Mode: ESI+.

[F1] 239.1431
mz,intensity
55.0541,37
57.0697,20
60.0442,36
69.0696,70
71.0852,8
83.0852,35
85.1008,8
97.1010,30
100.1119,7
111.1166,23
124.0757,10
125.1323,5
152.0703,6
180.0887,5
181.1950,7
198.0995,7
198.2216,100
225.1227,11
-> Small ions: 100.1119 C6H14N+, 85.1008 C6H13+, 71.0852 C5H11+, 69.0696 C5H9+, 60.0442 C2H6NO+, 57.0697 C4H9+, 55.0541 C4H7+. No confident formula. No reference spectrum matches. tR 565 s.

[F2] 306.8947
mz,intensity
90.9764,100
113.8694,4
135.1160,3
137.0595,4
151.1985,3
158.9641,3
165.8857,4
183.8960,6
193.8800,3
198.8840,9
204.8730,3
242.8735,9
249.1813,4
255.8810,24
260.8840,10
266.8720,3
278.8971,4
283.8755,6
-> Reads as inorganic or metal-containing ion. tR 560 s.

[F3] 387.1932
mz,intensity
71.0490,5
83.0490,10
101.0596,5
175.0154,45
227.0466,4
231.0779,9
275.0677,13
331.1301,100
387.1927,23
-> Losses from the precursor: C4H8 to 331.1301. Tentative formulas, best first: C19H32O6P+ (100% of fragment height); C24H28NaO3+ (100% of fragment height). If C19H32O6P+: main product ions: 331.1301 C15H24O6P+, 275.0677 C11H16O6P+, 231.0779 C10H16O4P+, 175.0154 C6H8O4P+, 101.0596 C5H9O2+, 83.0490 C5H7O+, 71.0490 C4H7O+. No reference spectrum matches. tR 539 s.

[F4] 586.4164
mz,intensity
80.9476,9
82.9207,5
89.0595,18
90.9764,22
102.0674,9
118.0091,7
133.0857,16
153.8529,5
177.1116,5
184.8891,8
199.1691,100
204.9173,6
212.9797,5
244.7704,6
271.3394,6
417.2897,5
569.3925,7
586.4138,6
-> Ion formula probably C28H60NO11+. This spectrum alone may not be enough to confirm it. tR 577 s.
Peak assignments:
  586.4138 C28H60NO11+ (precursor)
  199.1691 C12H23O2+
  177.1116 C8H17O4+
  133.0857 C6H13O3+
  89.0595 C4H9O2+
Candidates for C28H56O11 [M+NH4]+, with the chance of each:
  46% CCCCCCCCCC(=O)OCCOCCOCCOCCOCCOCCOCCOCCOCCO
  54% not listed

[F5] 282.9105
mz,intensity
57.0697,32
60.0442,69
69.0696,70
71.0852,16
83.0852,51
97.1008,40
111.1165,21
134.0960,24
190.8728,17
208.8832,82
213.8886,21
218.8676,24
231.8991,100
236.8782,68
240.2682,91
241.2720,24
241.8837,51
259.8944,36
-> Small ions: 71.0852 C5H11+, 69.0696 C5H9+, 60.0442 C2H6NO+, 57.0697 C4H9+. No confident formula. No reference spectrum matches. tR 560 s.

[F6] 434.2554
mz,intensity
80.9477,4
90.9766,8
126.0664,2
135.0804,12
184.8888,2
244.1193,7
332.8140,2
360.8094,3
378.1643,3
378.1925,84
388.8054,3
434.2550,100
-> Ion formula probably C25H32N5O2+. tR 568 s.
Peak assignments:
  434.2550 C25H32N5O2+ (precursor)
  378.1925 C21H24N5O2+ (loss of C4H8)
  244.1193 C12H14N5O+
  135.0804 C9H11O+

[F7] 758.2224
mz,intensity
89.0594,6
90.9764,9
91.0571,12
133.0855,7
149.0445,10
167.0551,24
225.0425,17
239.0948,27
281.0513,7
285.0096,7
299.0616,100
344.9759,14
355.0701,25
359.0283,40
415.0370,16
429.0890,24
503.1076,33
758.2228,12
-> Reads as siloxane background ion. tR 587 s.

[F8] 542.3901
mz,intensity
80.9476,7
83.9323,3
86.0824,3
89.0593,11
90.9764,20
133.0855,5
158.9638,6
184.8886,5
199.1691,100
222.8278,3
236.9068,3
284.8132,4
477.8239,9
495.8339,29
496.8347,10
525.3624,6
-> Small ions: 133.0855 C6H13O3+, 89.0593 C4H9O2+. Tentative formulas, best first: C26H56NO10+ (36% of fragment height). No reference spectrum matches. tR 578 s.

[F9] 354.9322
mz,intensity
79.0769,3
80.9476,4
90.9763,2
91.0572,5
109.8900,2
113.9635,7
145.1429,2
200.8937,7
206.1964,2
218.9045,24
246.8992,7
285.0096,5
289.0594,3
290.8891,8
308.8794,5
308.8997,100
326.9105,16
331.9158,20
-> Reads as inorganic or metal-containing ion. tR 542 s.

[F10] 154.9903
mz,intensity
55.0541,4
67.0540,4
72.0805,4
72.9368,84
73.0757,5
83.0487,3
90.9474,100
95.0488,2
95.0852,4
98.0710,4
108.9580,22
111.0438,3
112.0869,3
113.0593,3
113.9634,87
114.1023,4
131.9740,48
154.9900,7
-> Reads as inorganic or metal-containing ion. tR 549 s.

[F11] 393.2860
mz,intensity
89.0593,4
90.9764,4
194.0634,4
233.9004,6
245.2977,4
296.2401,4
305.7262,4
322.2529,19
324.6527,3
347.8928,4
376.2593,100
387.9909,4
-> Ion formula probably C21H37N4O3+. tR 539 s.
Peak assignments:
  376.2593 C21H34N3O3+ (loss of NH3)

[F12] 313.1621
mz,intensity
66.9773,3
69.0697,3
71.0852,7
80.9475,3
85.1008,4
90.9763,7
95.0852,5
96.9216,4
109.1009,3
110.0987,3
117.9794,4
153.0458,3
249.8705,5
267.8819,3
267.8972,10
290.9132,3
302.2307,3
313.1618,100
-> Small ions: 109.1009 C8H13+, 95.0852 C7H11+, 85.1008 C6H13+, 71.0852 C5H11+, 69.0697 C5H9+. No confident formula. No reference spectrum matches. tR 584 s.

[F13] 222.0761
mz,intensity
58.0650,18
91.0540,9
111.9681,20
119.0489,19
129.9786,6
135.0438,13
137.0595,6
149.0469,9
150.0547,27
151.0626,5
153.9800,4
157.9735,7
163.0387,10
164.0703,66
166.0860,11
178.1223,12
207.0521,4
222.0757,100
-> Ion formula probably C11H12NO4+. tR 556 s.
Peak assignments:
  222.0757 C11H12NO4+ (precursor)
  166.0860 C9H12NO2+ (loss of C2O2)
  164.0703 C9H10NO2+ (loss of C2H2O2)
  163.0387 C9H7O3+ (loss of C2H5NO)
  150.0547 C8H8NO2+ (loss of C3H4O2)
  149.0469 C8H7NO2+•
  137.0595 C8H9O2+ (loss of C3H3NO2)
  135.0438 C8H7O2+ (loss of C3H5NO2)
  119.0489 C8H7O+
  91.0540 C7H7+
  58.0650 C3H8N+

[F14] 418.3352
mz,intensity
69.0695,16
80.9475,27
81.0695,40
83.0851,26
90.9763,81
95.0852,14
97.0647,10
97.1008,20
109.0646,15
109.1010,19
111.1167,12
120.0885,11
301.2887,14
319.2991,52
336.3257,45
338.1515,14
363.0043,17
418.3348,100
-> Small ions: 111.1167 C8H15+, 109.1010 C8H13+, 109.0646 C7H9O+, 97.1008 C7H13+, 97.0647 C6H9O+, 95.0852 C7H11+, 83.0851 C6H11+, 81.0695 C6H9+, 69.0695 C5H9+. No confident formula. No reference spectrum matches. tR 582 s.

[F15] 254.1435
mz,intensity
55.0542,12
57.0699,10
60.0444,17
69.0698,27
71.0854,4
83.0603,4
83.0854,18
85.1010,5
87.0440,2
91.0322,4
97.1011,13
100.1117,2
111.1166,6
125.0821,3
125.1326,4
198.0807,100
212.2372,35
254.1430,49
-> [M+H]+ of C11H19N5S, probably Irgarol, CSc1nc(NC2CC2)nc(NC(C)(C)C)n1. Class: Triazines. tR 547 s.
Peak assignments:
  254.1430 C11H20N5S+ (precursor)
  198.0807 C7H12N5S+ (*Nc1nc(NC2CC2)nc(SC)n1)
  111.1166 C8H15+
  97.1011 C7H13+
  91.0322 C2H7N2S+
  85.1010 C6H13+
  83.0854 C6H11+
  83.0603 C4H7N2+
  71.0854 C5H11+
  69.0698 C5H9+
  57.0699 C4H9+ (*C(C)(C)C)
  55.0542 C4H7+
Candidates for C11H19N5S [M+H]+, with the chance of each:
  75% Irgarol, CSc1nc(NC2CC2)nc(NC(C)(C)C)n1
  25% not listed

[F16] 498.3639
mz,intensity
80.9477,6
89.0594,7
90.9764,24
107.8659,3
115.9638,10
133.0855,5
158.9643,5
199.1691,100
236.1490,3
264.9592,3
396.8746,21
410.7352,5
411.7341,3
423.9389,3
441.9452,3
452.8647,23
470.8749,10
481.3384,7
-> Small ions: 89.0594 C4H9O2+. Tentative formulas, best first: C24H52NO9+ (28% of fragment height). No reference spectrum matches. tR 579 s.

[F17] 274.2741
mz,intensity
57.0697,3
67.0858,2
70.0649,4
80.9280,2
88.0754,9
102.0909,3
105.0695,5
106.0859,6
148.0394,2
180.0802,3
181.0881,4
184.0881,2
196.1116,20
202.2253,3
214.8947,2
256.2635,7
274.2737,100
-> Composition C16H36NO2+; not identified further. tR 542 s.

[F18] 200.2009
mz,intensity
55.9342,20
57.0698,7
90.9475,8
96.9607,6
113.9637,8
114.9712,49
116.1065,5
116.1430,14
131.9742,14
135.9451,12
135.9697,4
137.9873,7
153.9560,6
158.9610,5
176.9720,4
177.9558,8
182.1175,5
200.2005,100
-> Ion C12H26NO+, likely [M+H]+ of C12H25NO; structure open. tR 583 s.

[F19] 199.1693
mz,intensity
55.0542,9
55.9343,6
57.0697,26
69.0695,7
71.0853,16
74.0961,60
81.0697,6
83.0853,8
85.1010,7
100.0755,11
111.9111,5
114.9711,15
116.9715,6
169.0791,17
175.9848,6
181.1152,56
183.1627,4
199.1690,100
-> Ion formula probably C12H23O2+. tR 581 s.

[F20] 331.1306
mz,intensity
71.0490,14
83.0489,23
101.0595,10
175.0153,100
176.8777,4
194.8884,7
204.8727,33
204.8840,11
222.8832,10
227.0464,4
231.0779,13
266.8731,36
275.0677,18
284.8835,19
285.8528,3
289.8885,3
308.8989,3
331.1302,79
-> Ion formula probably C17H24KO4+. This ion alone may not settle the call. tR 540 s.
Peak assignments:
  331.1302 C17H24KO4+ (precursor)
  275.0677 C13H16KO4+ (loss of C4H8)
  231.0779 C12H16KO2+
  175.0153 C8H8KO2+
  101.0595 C5H9O2+
  83.0489 C5H7O+
  71.0490 C4H7O+

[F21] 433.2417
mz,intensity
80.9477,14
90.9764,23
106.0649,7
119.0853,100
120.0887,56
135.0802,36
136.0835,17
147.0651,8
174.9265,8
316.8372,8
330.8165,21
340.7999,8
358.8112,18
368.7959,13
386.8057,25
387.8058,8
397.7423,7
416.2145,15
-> Losses from the precursor: NH3 to 416.2145. Small ions: 147.0651 C6H11O4+, 135.0802 C9H11O+, 119.0853 C9H11+, 106.0649 C7H8N+. No confident formula. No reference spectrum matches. tR 548 s.

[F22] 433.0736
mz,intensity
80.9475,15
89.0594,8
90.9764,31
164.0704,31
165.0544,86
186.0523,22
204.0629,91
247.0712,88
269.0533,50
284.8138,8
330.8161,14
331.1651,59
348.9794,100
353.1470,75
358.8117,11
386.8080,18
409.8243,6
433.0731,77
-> Small ions: 89.0594 C4H9O2+. Tentative formulas, best first: C16H21N2O8S2+ (54% of fragment height). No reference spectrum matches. tR 577 s.

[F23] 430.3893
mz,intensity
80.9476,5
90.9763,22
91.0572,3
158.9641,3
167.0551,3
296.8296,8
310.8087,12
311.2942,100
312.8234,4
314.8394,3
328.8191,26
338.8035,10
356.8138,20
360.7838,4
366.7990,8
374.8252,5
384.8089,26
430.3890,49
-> Ion formula probably C25H52NO4+. tR 567 s.

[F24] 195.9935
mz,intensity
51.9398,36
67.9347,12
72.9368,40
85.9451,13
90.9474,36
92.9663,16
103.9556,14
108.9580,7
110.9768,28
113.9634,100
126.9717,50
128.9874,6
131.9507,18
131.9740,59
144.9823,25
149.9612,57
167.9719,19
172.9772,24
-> Reads as inorganic or metal-containing ion. tR 542 s.

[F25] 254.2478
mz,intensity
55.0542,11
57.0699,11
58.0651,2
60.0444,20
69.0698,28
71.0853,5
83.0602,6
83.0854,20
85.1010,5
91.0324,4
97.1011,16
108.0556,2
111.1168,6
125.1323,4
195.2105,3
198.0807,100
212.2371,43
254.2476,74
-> Composition C16H32NO+; not identified further. tR 565 s.
Peak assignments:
  254.2476 C16H32NO+ (precursor)
  212.2371 C14H30N+ (loss of C2H2O)
  111.1168 C8H15+
  97.1011 C7H13+
  85.1010 C6H13+
  83.0854 C6H11+
  71.0853 C5H11+
  69.0698 C5H9+
  60.0444 C2H6NO+
  57.0699 C4H9+
  55.0542 C4H7+
Candidates, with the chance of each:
  30% N-(3-hydroxytetradecan-2-yl)acetamide, CCCCCCCCCCCC(O)C(C)NC(C)=O as [M+H-H2O]+
  9% N-[(Z)-tetradec-9-enyl]acetamide, CCCCC=CCCCCCCCCNC(C)=O as [M+H]+
  61% not listed

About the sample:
MS platform: Orbitrap Fusion Lumos
Study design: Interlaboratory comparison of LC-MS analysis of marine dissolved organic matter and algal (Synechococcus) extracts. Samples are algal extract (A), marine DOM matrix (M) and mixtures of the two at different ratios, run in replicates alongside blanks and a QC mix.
Run details: run type: blank; method: positive mode, MS2, Orbitrap Fusion Lumos
Study: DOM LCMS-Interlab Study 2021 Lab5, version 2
